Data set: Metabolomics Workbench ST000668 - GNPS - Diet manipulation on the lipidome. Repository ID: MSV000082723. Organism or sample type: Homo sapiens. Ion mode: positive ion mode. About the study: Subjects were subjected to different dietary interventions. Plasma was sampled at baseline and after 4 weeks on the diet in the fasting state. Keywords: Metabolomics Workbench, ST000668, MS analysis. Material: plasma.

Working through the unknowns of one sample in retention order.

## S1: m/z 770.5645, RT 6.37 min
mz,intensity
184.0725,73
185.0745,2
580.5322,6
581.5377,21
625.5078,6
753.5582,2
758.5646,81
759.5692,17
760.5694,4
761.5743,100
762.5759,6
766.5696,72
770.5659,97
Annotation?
The ion is C43H81NO8P+.

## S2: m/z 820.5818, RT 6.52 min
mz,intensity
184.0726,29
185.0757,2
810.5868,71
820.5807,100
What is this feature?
Best ion formula, uncertain: C47H83NO8P+.

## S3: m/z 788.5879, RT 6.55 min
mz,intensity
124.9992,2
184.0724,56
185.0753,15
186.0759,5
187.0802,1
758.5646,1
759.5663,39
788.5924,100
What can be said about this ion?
Best ion formula, uncertain: C42H83N3O8P+. Estimated probability 0.59.
Peak assignments: 788.5924 C42H83N3O8P+ (precursor); 759.5663 C41H80N2O8P+ loss of CH3N; 184.0724 C5H15NO4P+
Chance of each structure for C42H82N3O8P [M+H]+: CCCCCCCCCCCCCCCCCC(=O)OCC(COP(=O)([O-])OCC[N+](C)(C)C)OC(=O)CCCCC1(CCCCCCCCCC)N=N1 0.12; CCCCCCCCCCCCCCCC(=O)OCC(COP(=O)([O-])OCC[N+](C)(C)C)OC(=O)CCCCCCCCCCCCC1(CCCC)N=N1 0.06; CCCCCCCCCCCCCCCCCC(=O)OCC(COP(=O)([O-])OCC[N+](C)(C)C)OC(=O)CCCCCCCCCCC1(CCCC)N=N1 0.03; none of these 0.79

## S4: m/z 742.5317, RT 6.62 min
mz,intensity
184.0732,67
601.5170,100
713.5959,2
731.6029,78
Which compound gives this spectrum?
Best ion formula, uncertain: C41H77NO8P+. Class: Glycerophospholipids. Estimated probability 0.81.
Peak assignments: 601.5170 C39H69O4+ loss of C2H8NO4P; 184.0732 C5H15NO4P+

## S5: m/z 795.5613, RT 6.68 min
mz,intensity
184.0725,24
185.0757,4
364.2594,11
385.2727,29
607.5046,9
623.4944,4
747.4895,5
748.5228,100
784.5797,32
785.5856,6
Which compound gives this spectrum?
Likely formula C44H76NO8P ([M+NH4]+, ion C44H80N2O8P+). Estimated probability 0.76.
Peak assignments: 748.5228 C43H75NO7P+ loss of CH5NO; 385.2727 C25H37O3+; 364.2594 C18H39NO4P+; 184.0725 C5H15NO4P+

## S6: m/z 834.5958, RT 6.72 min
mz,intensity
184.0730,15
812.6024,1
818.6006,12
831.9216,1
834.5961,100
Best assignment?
Likely formula C48H84NO8P ([M+H]+, ion C48H85NO8P+). Class: Glycerophospholipids. Estimated probability 0.88.
Peak assignments: 834.5961 C48H85NO8P+ (precursor); 184.0730 C5H15NO4P+

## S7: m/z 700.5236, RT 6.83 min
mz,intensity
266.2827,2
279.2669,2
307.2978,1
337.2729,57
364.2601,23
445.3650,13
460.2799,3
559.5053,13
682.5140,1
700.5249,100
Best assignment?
A weak lead: PE O-34:3, C39H74NO7P, [M+H]+. Estimated probability 0.57.
Peak assignments: 700.5249 C39H75NO7P+ (precursor); 559.5053 C37H67O3+ loss of C2H8NO4P; 460.2799 C23H43NO6P+; 445.3650 C29H49O3+; 364.2601 C18H39NO4P+; 337.2729 C21H37O3+

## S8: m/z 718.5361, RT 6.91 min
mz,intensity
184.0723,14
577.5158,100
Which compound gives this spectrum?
Best ion formula, uncertain: C39H77NO8P+. Estimated probability 0.80.
Peak assignments: 577.5158 C37H69O4+ loss of C2H8NO4P; 184.0723 C5H15NO4P+

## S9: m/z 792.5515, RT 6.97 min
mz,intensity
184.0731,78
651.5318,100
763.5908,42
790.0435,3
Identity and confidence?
Best ion formula, uncertain: C45H79NO8P+. Class: Glycerophospholipids. Estimated probability 0.81.
Peak assignments: 651.5318 C43H71O4+ loss of C2H8NO4P; 184.0731 C5H15NO4P+

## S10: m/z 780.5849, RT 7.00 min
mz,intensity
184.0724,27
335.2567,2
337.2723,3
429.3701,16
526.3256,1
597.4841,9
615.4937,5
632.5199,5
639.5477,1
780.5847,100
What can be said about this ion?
Best ion formula, uncertain: C45H83NO7P+. Class: Glycerophospholipids. Estimated probability 0.75.
Peak assignments: 780.5847 C45H83NO7P+ (precursor); 429.3701 C29H49O2+; 337.2723 C21H37O3+; 335.2567 C21H35O3+; 184.0724 C5H15NO4P+

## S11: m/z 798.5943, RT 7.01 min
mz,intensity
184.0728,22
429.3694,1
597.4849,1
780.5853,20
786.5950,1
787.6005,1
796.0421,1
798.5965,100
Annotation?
Best ion formula, uncertain: C45H85NO8P+. Estimated probability 0.75.
Peak assignments: 798.5965 C45H85NO8P+ (precursor); 780.5853 C45H83NO7P+ loss of H2O; 184.0728 C5H15NO4P+

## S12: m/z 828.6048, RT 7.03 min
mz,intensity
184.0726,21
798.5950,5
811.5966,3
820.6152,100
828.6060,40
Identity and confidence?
Best ion formula, uncertain: C46H87NO9P+. A better scan would help confirm this. Much of the strong signal is not assigned to this ion.

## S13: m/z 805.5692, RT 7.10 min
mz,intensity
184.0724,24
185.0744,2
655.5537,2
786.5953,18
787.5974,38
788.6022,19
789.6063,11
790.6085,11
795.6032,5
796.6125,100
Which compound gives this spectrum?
Best ion formula, uncertain: C47H82O8P+. Another ion of the same compound would help confirm this. Much of the strong signal is not assigned to this ion.

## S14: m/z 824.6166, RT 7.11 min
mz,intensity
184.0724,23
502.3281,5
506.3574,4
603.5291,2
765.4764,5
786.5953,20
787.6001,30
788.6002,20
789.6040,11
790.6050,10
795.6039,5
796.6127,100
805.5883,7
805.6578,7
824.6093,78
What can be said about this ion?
Best ion formula, uncertain: C47H87NO8P+. A better scan would help confirm this.

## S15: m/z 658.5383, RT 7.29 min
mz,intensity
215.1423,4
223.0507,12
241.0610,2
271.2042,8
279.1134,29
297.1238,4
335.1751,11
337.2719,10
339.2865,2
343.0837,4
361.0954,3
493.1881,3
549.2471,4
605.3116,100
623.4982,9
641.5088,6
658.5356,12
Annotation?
Best ion formula, uncertain: C41H72NO5+. A better scan would help confirm this. Much of the strong signal is not assigned to this ion.

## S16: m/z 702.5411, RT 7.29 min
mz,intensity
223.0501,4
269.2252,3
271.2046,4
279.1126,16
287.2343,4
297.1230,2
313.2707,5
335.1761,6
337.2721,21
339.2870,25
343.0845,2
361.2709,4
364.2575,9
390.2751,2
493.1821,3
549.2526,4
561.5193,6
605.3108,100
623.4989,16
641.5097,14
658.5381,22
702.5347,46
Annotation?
The ion is C39H77NO7P+.

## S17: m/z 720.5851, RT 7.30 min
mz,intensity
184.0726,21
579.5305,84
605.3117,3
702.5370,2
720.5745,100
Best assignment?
Best ion formula, uncertain: C40H83NO7P+. Estimated probability 0.75.
Peak assignments: 579.5305 C37H71O4+ loss of C3H12NO3P; 184.0726 C5H15NO4P+

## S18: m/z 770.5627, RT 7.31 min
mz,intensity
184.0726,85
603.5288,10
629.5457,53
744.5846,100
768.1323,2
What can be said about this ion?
Best ion formula, uncertain: C43H81NO8P+. Estimated probability 0.73.
Peak assignments: 629.5457 C41H73O4+ loss of C2H8NO4P; 184.0726 C5H15NO4P+

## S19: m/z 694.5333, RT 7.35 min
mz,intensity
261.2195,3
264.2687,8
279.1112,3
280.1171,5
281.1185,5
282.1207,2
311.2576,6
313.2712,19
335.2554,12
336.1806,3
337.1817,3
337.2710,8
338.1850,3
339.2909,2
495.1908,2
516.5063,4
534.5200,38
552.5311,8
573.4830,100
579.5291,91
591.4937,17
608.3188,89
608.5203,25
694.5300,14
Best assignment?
Best ion formula, uncertain: C37H77NO8P+.
